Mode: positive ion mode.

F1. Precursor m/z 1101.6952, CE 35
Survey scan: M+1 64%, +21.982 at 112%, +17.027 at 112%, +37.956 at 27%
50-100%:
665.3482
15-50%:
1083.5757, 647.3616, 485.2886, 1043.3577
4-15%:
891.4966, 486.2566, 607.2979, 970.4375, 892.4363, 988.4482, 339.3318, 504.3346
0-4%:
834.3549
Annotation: Tentatively Aureobasidin A, CCC(C)C1NC(=O)C2CCCN2C(=O)C(Cc2ccccc2)N(C)C(=O)C(Cc2ccccc2)NC(=O)C(C(C)C)N(C)C(=O)C(C(C)CC)OC(=O)C(C(C)(C)O)N(C)C(=O)C(CC(C)C)NC(=O)C(C(C)C)N(C)C1=O or a related isomer (C60H92N8O11, [M+H]+). This scan alone may not settle the call. Observed at 36.1 min.
Assigned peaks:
  891.4966 = C46H67N8O10+
Candidates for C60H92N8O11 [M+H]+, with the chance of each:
  Aureobasidin A, CCC(C)C1NC(=O)C2CCCN2C(=O)C(Cc2ccccc2)N(C)C(=O)C(Cc2ccccc2)NC(=O)C(C(C)C)N(C)C(=O)C(C(C)CC)OC(=O)C(C(C)(C)O)N(C)C(=O)C(CC(C)C)NC(=O)C(C(C)C)N(C)C1=O, p=0.52
  CCC(C)C1OC(=O)C(C(C)(C)O)N(C)C(=O)C(CC(C)C)NC(=O)C(C(C)C)N(C)C(=O)C(CC(C)C)NC(=O)C2CCCN2C(=O)C(Cc2ccccc2)N(C)C(=O)C(Cc2ccccc2)NC(=O)C(C(C)C)N(C)C1=O, p=0.05
  CCC(C)C1NC(=O)C2CCCN2C(=O)C(Cc2ccccc2)N(C)C(=O)C(Cc2ccccc2)NC(=O)C(C(C)C)N(C)C(=O)C(C(C)CC)OC(=O)C(C(O)CC)N(C)C(=O)C(CC(C)C)NC(=O)C(C(C)C)N(C)C1=O, p=0.03
  something else, p=0.40

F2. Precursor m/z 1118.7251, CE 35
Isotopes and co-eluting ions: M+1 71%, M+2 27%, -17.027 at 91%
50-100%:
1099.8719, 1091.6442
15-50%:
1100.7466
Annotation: Ion formula probably C60H96N9O11+. This ion alone may not settle the call. Some main peaks are unassigned, so the spectrum may be mixed. Observed at 36.2 min.

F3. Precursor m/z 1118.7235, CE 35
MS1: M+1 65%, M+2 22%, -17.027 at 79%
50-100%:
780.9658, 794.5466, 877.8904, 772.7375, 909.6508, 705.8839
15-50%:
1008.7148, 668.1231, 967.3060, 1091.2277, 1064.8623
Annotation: Ion formula probably C60H96N9O11+. This ion alone may not settle the call. Some main peaks are unassigned, so the spectrum may be mixed. Observed at 36.3 min.

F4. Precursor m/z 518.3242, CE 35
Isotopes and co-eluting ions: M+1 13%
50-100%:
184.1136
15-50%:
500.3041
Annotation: Tentatively the lipid LPC 18:3 (C26H48NO7P, [M+H]+). This scan alone may not settle the call. Observed at 36.9 min.
Assigned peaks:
  184.1136 = C13H14N+

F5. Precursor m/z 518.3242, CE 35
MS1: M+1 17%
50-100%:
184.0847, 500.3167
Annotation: Tentatively the lipid LPC 18:3 (C26H48NO7P, [M+H]+). This scan alone may not settle the call. Observed at 37.0 min.
Assigned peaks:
  500.3167 = C26H47NO6P+ loss of H2O

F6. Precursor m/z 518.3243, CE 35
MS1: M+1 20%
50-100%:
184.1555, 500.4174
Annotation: Ion formula probably C26H49NO7P+. This scan alone may not settle the call. Some main peaks are unassigned, so the spectrum may be mixed. Observed at 37.0 min.

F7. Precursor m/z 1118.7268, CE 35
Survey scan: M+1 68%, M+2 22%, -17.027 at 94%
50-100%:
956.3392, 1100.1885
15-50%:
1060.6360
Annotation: Ion formula probably C60H96N9O11+. This ion alone may not settle the call. Some main peaks are unassigned, so the spectrum may be mixed. Observed at 37.1 min.

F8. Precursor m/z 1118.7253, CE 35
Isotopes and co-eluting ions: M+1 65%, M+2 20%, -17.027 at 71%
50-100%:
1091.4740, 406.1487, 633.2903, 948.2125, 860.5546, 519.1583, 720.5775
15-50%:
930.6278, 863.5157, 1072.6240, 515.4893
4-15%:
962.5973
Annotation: Ion formula probably C60H96N9O11+. This ion alone may not settle the call. Observed at 37.1 min.

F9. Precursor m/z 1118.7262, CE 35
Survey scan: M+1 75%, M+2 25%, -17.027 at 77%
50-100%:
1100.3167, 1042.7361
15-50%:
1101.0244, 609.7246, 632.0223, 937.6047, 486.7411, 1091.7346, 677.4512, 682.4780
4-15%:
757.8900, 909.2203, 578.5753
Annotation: Ion formula probably C60H96N9O11+. This ion alone may not settle the call. Some main peaks are unassigned, so the spectrum may be mixed. Observed at 37.5 min.

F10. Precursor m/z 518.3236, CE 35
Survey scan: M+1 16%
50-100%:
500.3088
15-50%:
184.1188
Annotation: Ion formula probably C26H49NO7P+. This scan alone may not settle the call. Observed at 37.5 min.
Assigned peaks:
  500.3088 = C26H47NO6P+ loss of H2O

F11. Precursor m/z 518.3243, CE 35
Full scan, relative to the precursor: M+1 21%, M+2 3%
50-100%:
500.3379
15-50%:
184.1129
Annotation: Ion formula probably C26H49NO7P+. This scan alone may not settle the call. Some main peaks are unassigned, so the spectrum may be mixed. Observed at 37.6 min.

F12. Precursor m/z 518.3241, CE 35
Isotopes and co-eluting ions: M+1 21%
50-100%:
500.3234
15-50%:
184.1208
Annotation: Ion formula probably C26H49NO7P+. This scan alone may not settle the call. Some main peaks are unassigned, so the spectrum may be mixed. Observed at 37.6 min.

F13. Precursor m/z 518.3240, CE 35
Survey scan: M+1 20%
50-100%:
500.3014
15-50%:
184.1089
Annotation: Ion formula C26H49NO7P+; adduct and structure open. This scan alone may not settle the call. Some main peaks are unassigned, so the spectrum may be mixed. Observed at 37.6 min.

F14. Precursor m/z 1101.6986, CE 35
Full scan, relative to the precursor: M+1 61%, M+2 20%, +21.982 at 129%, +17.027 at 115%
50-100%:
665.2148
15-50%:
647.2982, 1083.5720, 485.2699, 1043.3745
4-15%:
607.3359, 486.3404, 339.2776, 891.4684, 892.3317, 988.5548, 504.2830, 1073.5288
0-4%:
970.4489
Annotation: Tentatively Aureobasidin A, CCC(C)C1NC(=O)C2CCCN2C(=O)C(Cc2ccccc2)N(C)C(=O)C(Cc2ccccc2)NC(=O)C(C(C)C)N(C)C(=O)C(C(C)CC)OC(=O)C(C(C)(C)O)N(C)C(=O)C(CC(C)C)NC(=O)C(C(C)C)N(C)C1=O or a related isomer (C60H92N8O11, [M+H]+). This scan alone may not settle the call. Observed at 37.6 min.
Assigned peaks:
  891.4684 = C45H63N8O11+
  665.2148 = C31H33N6O11+
Candidates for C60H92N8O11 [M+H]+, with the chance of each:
  Aureobasidin A, CCC(C)C1NC(=O)C2CCCN2C(=O)C(Cc2ccccc2)N(C)C(=O)C(Cc2ccccc2)NC(=O)C(C(C)C)N(C)C(=O)C(C(C)CC)OC(=O)C(C(C)(C)O)N(C)C(=O)C(CC(C)C)NC(=O)C(C(C)C)N(C)C1=O, p=0.52
  CCC(C)C1OC(=O)C(C(C)(C)O)N(C)C(=O)C(CC(C)C)NC(=O)C(C(C)C)N(C)C(=O)C(CC(C)C)NC(=O)C2CCCN2C(=O)C(Cc2ccccc2)N(C)C(=O)C(Cc2ccccc2)NC(=O)C(C(C)C)N(C)C1=O, p=0.09
  CCC(C)C1NC(=O)C2CCCN2C(=O)C(Cc2ccccc2)N(C)C(=O)C(Cc2ccccc2)NC(=O)C(C(C)C)N(C)C(=O)C(C(C)CC)OC(=O)C(C(O)CC)N(C)C(=O)C(CC(C)C)NC(=O)C(C(C)C)N(C)C1=O, p=0.05
  CCC(C)C1N=C(O)C2CCCN2C(=O)C(C(O)c2ccccc2)N(C)C(=O)C(Cc2ccccc2)N=C(O)C(C(C)C)N(C)C(=O)C(C(C)CC)OC(=O)C(C(C)C)N(C)C(=O)C(CC(C)C)N=C(O)C(C(C)C)N(C)C1=O, p=0.04
  CCC(C)C1NC(=O)C2CCCN2C(=O)C(Cc2ccccc2)N(C)C(=O)C(Cc2ccccc2)NC(=O)C(C(C)C)N(C)C(=O)C(C(C)CC)OC(=O)C(C(C)(C)O)N(C)C(=O)C(C(C)CC)NC(=O)C(C(C)C)N(C)C1=O, p=0.03
  something else, p=0.27

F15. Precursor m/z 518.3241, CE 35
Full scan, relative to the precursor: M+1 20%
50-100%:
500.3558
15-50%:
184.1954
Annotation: Ion formula C26H49NO7P+; adduct and structure open. This scan alone may not settle the call. Some main peaks are unassigned, so the spectrum may be mixed. Observed at 37.6 min.

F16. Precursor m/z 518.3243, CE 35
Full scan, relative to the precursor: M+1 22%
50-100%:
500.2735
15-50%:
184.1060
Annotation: Ion formula C26H49NO7P+; adduct and structure open. This scan alone may not settle the call. Some main peaks are unassigned, so the spectrum may be mixed. Observed at 37.7 min.

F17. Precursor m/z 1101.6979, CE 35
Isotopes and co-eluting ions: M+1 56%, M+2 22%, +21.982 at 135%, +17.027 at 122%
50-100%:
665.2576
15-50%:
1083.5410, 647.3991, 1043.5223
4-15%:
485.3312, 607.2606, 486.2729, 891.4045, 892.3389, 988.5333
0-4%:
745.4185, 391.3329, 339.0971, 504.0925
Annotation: Tentatively Aureobasidin A, CCC(C)C1NC(=O)C2CCCN2C(=O)C(Cc2ccccc2)N(C)C(=O)C(Cc2ccccc2)NC(=O)C(C(C)C)N(C)C(=O)C(C(C)CC)OC(=O)C(C(C)(C)O)N(C)C(=O)C(CC(C)C)NC(=O)C(C(C)C)N(C)C1=O or a related isomer (C60H92N8O11, [M+H]+). Observed at 38.3 min.
Assigned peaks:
  665.2576 = C32H37N6O10+
Candidates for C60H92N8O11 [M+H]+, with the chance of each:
  Aureobasidin A, CCC(C)C1NC(=O)C2CCCN2C(=O)C(Cc2ccccc2)N(C)C(=O)C(Cc2ccccc2)NC(=O)C(C(C)C)N(C)C(=O)C(C(C)CC)OC(=O)C(C(C)(C)O)N(C)C(=O)C(CC(C)C)NC(=O)C(C(C)C)N(C)C1=O, p=0.56
  something else, p=0.44

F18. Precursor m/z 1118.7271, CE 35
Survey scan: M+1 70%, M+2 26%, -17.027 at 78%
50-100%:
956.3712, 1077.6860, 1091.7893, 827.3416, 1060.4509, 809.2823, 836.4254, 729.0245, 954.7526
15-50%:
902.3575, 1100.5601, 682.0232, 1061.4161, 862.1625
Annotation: Ion formula probably C60H96N9O11+. This ion alone may not settle the call. Some main peaks are unassigned, so the spectrum may be mixed. Observed at 38.6 min.

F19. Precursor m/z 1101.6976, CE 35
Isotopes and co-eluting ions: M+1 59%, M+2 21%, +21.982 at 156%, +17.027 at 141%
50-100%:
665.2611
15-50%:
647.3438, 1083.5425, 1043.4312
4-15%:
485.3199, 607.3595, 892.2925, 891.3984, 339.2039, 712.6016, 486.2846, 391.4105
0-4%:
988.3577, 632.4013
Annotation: Tentatively Aureobasidin A, CCC(C)C1NC(=O)C2CCCN2C(=O)C(Cc2ccccc2)N(C)C(=O)C(Cc2ccccc2)NC(=O)C(C(C)C)N(C)C(=O)C(C(C)CC)OC(=O)C(C(C)(C)O)N(C)C(=O)C(CC(C)C)NC(=O)C(C(C)C)N(C)C1=O or a related isomer (C60H92N8O11, [M+H]+). Observed at 39.2 min.
Assigned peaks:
  665.2611 = C32H37N6O10+
Candidates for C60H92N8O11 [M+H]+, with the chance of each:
  Aureobasidin A, CCC(C)C1NC(=O)C2CCCN2C(=O)C(Cc2ccccc2)N(C)C(=O)C(Cc2ccccc2)NC(=O)C(C(C)C)N(C)C(=O)C(C(C)CC)OC(=O)C(C(C)(C)O)N(C)C(=O)C(CC(C)C)NC(=O)C(C(C)C)N(C)C1=O, p=0.56
  something else, p=0.44

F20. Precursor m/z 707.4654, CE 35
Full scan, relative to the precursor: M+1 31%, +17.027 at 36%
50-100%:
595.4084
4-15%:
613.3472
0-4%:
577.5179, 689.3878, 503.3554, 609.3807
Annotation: Tentatively the lipid PA 35:3 (C38H69O8P, [M+Na]+). This ion alone may not settle the call. Observed at 39.5 min.

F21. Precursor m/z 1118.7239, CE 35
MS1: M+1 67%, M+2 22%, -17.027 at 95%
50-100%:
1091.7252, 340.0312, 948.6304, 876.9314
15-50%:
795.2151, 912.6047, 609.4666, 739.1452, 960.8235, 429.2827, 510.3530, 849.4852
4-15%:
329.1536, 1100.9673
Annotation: Ion formula probably C60H96N9O11+. This ion alone may not settle the call. Some main peaks are unassigned, so the spectrum may be mixed. Observed at 39.9 min.

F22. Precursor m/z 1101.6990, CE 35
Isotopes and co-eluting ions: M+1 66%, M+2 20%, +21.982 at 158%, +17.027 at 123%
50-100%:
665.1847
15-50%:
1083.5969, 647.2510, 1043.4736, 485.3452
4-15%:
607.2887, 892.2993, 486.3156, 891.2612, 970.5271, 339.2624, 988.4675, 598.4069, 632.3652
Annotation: Ion formula probably C60H93N8O11+. This scan alone may not settle the call. Some main peaks are unassigned, so the spectrum may be mixed. Observed at 40.1 min.

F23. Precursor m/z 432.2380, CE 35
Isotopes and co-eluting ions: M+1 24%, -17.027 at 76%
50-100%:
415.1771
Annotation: Ion formula probably C24H34NO6+. This scan alone may not settle the call. Some main peaks are unassigned, so the spectrum may be mixed. Observed at 40.5 min.

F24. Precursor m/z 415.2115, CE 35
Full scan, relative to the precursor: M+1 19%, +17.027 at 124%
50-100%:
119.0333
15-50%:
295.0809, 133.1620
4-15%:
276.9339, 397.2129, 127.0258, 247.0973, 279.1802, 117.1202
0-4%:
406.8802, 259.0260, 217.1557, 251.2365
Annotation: Ion formula probably C24H31O6+. This ion alone may not settle the call. Observed at 40.5 min.
Assigned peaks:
  247.0973 = C14H15O4+
  119.0333 = C4H7O4+

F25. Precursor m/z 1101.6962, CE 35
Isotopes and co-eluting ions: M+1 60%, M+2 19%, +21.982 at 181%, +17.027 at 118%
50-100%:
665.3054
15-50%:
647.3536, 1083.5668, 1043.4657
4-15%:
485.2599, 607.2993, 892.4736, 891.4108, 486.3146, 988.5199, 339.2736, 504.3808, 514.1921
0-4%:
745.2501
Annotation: Tentatively Aureobasidin A, CCC(C)C1NC(=O)C2CCCN2C(=O)C(Cc2ccccc2)N(C)C(=O)C(Cc2ccccc2)NC(=O)C(C(C)C)N(C)C(=O)C(C(C)CC)OC(=O)C(C(C)(C)O)N(C)C(=O)C(CC(C)C)NC(=O)C(C(C)C)N(C)C1=O or a related isomer (C60H92N8O11, [M+H]+). This scan alone may not settle the call. Observed at 41.0 min.
Assigned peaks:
  892.4736 = C46H66N7O11+
Candidates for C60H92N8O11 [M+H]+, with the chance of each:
  Aureobasidin A, CCC(C)C1NC(=O)C2CCCN2C(=O)C(Cc2ccccc2)N(C)C(=O)C(Cc2ccccc2)NC(=O)C(C(C)C)N(C)C(=O)C(C(C)CC)OC(=O)C(C(C)(C)O)N(C)C(=O)C(CC(C)C)NC(=O)C(C(C)C)N(C)C1=O, p=0.52
  CCC(C)C1OC(=O)C(C(C)(C)O)N(C)C(=O)C(CC(C)C)NC(=O)C(C(C)C)N(C)C(=O)C(CC(C)C)NC(=O)C2CCCN2C(=O)C(Cc2ccccc2)N(C)C(=O)C(Cc2ccccc2)NC(=O)C(C(C)C)N(C)C1=O, p=0.09
  CCC(C)C1N=C(O)C2CCCN2C(=O)C(C(O)c2ccccc2)N(C)C(=O)C(Cc2ccccc2)N=C(O)C(C(C)C)N(C)C(=O)C(C(C)CC)OC(=O)C(C(C)C)N(C)C(=O)C(CC(C)C)N=C(O)C(C(C)C)N(C)C1=O, p=0.05
  CCC(C)C1NC(=O)C2CCCN2C(=O)C(Cc2ccccc2)N(C)C(=O)C(Cc2ccccc2)NC(=O)C(C(C)C)N(C)C(=O)C(C(C)CC)OC(=O)C(C(O)CC)N(C)C(=O)C(CC(C)C)NC(=O)C(C(C)C)N(C)C1=O, p=0.04
  CCC(C)C1NC(=O)C2CCCN2C(=O)C(Cc2ccccc2)N(C)C(=O)C(Cc2ccccc2)NC(=O)C(C(C)C)N(C)C(=O)C(C(C)CC)OC(=O)C(C(C)CO)N(C)C(=O)C(CC(C)C)NC(=O)C(C(C)C)N(C)C1=O, p=0.03
  something else, p=0.27

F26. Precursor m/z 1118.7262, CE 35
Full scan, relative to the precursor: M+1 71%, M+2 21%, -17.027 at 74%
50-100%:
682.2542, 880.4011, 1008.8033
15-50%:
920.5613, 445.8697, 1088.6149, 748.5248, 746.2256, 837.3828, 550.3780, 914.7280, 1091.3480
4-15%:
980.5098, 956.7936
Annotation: Ion formula probably C60H96N9O11+. This ion alone may not settle the call. Some main peaks are unassigned, so the spectrum may be mixed. Observed at 41.0 min.

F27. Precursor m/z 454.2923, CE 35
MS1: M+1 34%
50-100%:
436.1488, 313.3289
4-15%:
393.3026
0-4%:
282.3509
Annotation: Ion formula probably C21H45NO7P+. Some main peaks are unassigned, so the spectrum may be mixed. Observed at 41.3 min.

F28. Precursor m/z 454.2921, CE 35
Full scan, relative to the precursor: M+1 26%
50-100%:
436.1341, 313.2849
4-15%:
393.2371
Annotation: Ion formula probably C21H45NO7P+. This scan alone may not settle the call. Some main peaks are unassigned, so the spectrum may be mixed. Observed at 41.4 min.

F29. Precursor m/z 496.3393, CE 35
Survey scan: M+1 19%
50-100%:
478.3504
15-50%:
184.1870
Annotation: Ion formula probably C24H51NO7P+. This scan alone may not settle the call. Some main peaks are unassigned, so the spectrum may be mixed. Observed at 41.8 min.

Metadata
Study organism: Brassica oleracea var. capitata
Mass spectrometer: LTQ-FT (Thermo Fisher Scientific)
This injection: organism: Brassica oleracea var. capitata; tissue: leaf; cultivar: Satsuki Jouou
Data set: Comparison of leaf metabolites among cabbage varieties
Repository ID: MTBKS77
